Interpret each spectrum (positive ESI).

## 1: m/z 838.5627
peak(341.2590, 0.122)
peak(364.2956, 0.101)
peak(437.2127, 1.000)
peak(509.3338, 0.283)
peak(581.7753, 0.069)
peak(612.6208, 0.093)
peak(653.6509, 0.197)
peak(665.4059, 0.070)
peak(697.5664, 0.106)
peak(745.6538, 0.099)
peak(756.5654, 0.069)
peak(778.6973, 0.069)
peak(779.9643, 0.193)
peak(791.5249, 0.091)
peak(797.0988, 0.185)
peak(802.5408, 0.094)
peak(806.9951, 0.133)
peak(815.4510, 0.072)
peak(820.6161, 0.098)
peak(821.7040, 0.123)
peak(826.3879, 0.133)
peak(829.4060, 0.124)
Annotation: Best ion formula, uncertain: C46H81NO10P+. Observed at 833 s.

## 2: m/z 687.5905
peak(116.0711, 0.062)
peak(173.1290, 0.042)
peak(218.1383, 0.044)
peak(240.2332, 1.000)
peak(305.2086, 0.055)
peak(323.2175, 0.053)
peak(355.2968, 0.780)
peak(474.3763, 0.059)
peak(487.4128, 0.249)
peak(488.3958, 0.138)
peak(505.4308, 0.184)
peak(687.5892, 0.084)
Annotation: By mass alone: 116.0711 C5H10NO2+. Ranked ion formulas (unconfirmed): C39H79N2O7+ 0.46. Observed at 836 s.

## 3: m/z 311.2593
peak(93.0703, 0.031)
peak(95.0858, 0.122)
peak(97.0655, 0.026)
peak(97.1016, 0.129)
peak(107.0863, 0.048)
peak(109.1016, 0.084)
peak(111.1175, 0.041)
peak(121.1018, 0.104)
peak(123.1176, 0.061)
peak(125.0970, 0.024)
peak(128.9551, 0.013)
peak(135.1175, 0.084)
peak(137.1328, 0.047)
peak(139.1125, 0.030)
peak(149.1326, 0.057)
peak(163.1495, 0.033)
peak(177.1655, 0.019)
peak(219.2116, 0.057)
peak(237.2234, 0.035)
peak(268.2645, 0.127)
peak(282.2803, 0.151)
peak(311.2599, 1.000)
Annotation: Ion formula C19H35O3+; adduct and structure open. Observed at 838 s.
Fragment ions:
  311.2599 C19H35O3+ (precursor)
  219.2116 C16H27+ (loss of C3H8O3)
  163.1495 C12H19+
  149.1326 C11H17+
  139.1125 C9H15O+
  137.1328 C10H17+
  135.1175 C10H15+
  125.0970 C8H13O+
  123.1176 C9H15+
  121.1018 C9H13+
  111.1175 C8H15+
  109.1016 C8H13+
  107.0863 C8H11+
  97.1016 C7H13+
  97.0655 C6H9O+
  95.0858 C7H11+
  93.0703 C7H9+

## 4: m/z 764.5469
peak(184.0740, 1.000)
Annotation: Tentatively the lipid PS 34:0 (C40H78NO10P, [M+H]+). Observed at 840 s.
Fragment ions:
  184.0740 C5H15NO4P+

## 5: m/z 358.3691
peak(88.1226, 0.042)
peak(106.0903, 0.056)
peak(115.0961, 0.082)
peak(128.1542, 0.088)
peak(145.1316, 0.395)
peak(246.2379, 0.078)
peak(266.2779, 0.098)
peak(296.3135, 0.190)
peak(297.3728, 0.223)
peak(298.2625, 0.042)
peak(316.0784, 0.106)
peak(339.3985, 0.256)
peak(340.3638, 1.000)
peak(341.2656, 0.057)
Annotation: Best ion formula, uncertain: C22H48NO2+. Observed at 845 s.

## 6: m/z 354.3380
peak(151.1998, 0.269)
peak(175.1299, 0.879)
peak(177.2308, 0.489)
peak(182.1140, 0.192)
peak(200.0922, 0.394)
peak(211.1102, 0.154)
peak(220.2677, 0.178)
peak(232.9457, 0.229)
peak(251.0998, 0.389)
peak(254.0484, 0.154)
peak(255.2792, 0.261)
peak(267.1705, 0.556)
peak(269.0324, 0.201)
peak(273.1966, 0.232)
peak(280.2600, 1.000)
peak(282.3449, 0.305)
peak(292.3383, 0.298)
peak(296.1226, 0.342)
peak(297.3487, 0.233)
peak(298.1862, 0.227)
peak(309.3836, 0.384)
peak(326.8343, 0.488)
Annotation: Best ion formula, uncertain: C22H44NO2+. Some main peaks are unassigned, so the spectrum may be mixed. Observed at 846 s.

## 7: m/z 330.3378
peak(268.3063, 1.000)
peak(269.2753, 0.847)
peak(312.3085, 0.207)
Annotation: Best ion formula, uncertain: C20H44NO2+. Some main peaks are unassigned, so the spectrum may be mixed. Observed at 847 s.

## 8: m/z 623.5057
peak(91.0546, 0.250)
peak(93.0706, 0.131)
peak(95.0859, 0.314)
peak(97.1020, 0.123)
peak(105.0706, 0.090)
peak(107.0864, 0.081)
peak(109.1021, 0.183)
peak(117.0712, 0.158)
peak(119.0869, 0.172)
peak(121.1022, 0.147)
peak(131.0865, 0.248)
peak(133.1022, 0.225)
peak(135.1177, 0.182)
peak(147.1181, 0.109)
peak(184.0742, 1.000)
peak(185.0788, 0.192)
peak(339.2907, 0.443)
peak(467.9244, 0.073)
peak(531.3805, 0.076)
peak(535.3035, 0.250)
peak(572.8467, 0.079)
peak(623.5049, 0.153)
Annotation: By mass alone: 135.1177 C10H15+, 131.0865 C10H11+, 109.1021 C8H13+, 105.0706 C8H9+, 97.1020 C7H13+, 95.0859 C7H11+, 93.0706 C7H9+, 91.0546 C7H7+. Observed at 848 s.

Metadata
Organism: Homo sapiens
MS platform: LTQ Orbitrap Velos
Strain: HEK293T
Time: 48 h
Material: cells
Treatment: viral protein NSP5 C145A mutant plasmid
Study: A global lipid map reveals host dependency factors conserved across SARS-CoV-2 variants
